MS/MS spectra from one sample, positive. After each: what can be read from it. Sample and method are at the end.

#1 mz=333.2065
81.0701(0.094) "C6H9+"
85.0649(0.099) "C5H9O+"
93.0701(0.162) "C7H9+"
95.0492(0.100) "C6H7O+"
95.0855(0.100) "C7H11+"
99.0443(0.101) "C5H7O2+"
105.0700(0.113) "C8H9+"
107.0854(0.170) "C8H11+"
109.0648(0.103) "C7H9O+"
119.0856(0.106) "C9H11+"
123.0805(0.125)
133.1010(0.125) "C10H13+"
135.0808(0.117)
137.0598(0.111) "C8H9O2+"
145.1013(0.131) "C11H13+"
147.1170(0.133) "C11H15+"
149.0966(0.115) "C10H13O+"
161.0960(0.104) "C11H13O+"
163.1123(0.113) "C11H15O+"
165.0912(0.089) "C10H13O2+"
171.1166(0.102) "C13H15+"
175.1116(0.086) "C12H15O+"
183.1016(0.107) "C10H15O3+"
189.1273(0.248) "C13H17O+"
205.1221(0.090) "C13H17O2+"
275.1627(0.262)
315.1950(0.204) "C20H27O3+"
333.2049(1.000) "precursor"
Annotation: The ion is C20H29O4+. Observed at 243 s.

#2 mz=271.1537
79.0544(0.040)
81.0701(0.423) "C6H9+"
93.0696(0.024)
95.0492(0.033)
95.0856(0.597) "C7H11+"
105.0697(0.047) "C8H9+"
107.0857(0.030)
119.0854(0.023)
123.0804(1.000)
141.0913(0.028)
151.0755(0.449) "C9H11O2+"
169.0859(0.038)
169.1223(0.488) "C10H17O2+"
197.1172(0.206) "C11H17O3+"
197.1331(0.028)
211.1483(0.021)
213.1638(0.021)
253.1944(0.028)
254.1125(0.064)
Annotation: Likely formula C14H22O5 ([M+H]+, ion C14H23O5+). Observed at 336 s.

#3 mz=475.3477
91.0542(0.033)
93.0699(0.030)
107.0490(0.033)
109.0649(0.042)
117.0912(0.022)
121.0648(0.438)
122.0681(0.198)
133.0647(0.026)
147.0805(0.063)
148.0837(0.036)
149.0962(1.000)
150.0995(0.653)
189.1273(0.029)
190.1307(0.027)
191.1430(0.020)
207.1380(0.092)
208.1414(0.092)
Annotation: Candidate ion formulas, none certain: C23H47N4O6+, score 0.53. The first would be C23H46N4O6 as [M+H]+. Assuming C23H47N4O6+: fragment formulas: 207.1380 C13H19O2+, 149.0962 C10H13O+, 147.0805 C10H11O+, 121.0648 C8H9O+, 109.0649 C7H9O+. Observed at 356 s.

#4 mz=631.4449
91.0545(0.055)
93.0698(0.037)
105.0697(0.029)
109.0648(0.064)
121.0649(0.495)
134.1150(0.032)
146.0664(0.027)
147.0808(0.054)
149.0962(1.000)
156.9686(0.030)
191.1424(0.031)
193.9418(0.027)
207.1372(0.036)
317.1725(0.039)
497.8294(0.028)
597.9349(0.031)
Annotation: Fragments with one fitting formula: 149.0962 C10H13O+, 121.0649 C8H9O+, 109.0648 C7H9O+, 91.0545 C7H7+. Observed at 405 s.

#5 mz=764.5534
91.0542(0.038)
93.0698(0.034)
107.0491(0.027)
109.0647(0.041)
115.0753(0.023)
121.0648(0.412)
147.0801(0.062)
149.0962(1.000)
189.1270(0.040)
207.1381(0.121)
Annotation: Fragments with one fitting formula: 149.0962 C10H13O+, 121.0648 C8H9O+. Observed at 429 s.

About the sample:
Source given for the study: Homo sapiens
Mass spectrometer: Q Exactive
Extract: ethanol
Setting: house
Material: surface swab
Project: Homechem LCMS data
